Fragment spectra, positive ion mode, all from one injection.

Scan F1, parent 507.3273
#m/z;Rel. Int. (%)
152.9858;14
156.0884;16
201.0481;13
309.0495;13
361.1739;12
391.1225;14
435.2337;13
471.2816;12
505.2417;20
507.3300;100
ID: Tentative composition C29H47O7+. A better scan would help confirm this. Much of the strong signal is not assigned to this ion. Eluted at 6.1 min.

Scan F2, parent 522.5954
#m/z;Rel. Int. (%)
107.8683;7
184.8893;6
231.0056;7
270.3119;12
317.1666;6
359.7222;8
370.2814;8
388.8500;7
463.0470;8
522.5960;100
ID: Tentative composition C36H76N+. A better scan would help confirm this. Eluted at 9.5 min.

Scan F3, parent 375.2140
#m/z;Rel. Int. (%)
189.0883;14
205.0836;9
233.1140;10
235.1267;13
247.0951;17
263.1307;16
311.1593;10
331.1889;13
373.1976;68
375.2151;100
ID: Tentative composition C20H32NaO5+. Eluted at 4.7 min.

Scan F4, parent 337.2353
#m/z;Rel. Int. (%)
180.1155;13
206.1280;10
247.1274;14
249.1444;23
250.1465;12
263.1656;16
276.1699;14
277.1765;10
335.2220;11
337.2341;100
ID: Tentative composition C20H33O4+. A better scan would help confirm this. Eluted at 7.2 min.

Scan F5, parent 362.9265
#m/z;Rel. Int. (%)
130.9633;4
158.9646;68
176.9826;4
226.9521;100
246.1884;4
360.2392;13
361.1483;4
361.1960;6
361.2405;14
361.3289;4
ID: Reads as inorganic or metal-containing ion. Confidence 0.80. Eluted at 11.3 min.

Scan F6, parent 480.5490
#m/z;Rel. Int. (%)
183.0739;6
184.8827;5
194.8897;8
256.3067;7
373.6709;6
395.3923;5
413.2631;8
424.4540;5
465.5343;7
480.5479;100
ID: Tentative composition C33H70N+. A better scan would help confirm this. Eluted at 10.2 min.

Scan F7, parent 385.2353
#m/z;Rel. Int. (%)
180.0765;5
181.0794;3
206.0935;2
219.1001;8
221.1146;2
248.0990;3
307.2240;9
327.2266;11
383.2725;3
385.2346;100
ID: Tentative composition C22H34NaO4+. Confidence 0.68. Eluted at 8.4 min.
Peaks: 327.2266 = C20H32NaO2+ (loss of C2H2O2); 385.2346 = precursor

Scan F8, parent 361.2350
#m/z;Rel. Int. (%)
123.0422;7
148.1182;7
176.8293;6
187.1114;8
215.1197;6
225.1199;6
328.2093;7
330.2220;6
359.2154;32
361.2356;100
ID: Tentative composition C22H33O4+. A better scan would help confirm this. Eluted at 5.4 min.

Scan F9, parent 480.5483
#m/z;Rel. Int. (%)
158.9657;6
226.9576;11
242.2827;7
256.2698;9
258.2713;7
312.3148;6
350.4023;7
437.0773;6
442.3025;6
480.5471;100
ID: Tentative composition C33H70N+. A better scan would help confirm this. Eluted at 11.3 min.

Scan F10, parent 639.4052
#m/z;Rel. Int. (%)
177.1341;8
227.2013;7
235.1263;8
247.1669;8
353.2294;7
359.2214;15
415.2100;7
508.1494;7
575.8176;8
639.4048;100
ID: Tentative composition C33H60NaO10+. This ion alone may not settle the call. Eluted at 6.1 min.

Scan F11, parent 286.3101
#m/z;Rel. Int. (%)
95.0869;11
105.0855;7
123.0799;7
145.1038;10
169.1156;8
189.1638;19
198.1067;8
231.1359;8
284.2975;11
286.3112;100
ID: Tentative composition C18H40NO+. A better scan would help confirm this. Eluted at 9.9 min.

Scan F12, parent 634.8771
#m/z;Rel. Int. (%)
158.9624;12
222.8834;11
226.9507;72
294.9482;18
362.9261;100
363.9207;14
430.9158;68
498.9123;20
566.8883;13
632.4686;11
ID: Reads as inorganic or metal-containing ion. A better scan would help confirm this. Confidence 0.78. Eluted at 11.0 min.

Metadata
Species: Cyanobacteria
Mass spectrometer: maXis
Preparation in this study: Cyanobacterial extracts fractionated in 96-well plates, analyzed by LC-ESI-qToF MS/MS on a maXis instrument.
Method: LC-ESI-qToF MS/MS, maXis
Dataset: Cyanobacteria
Accession: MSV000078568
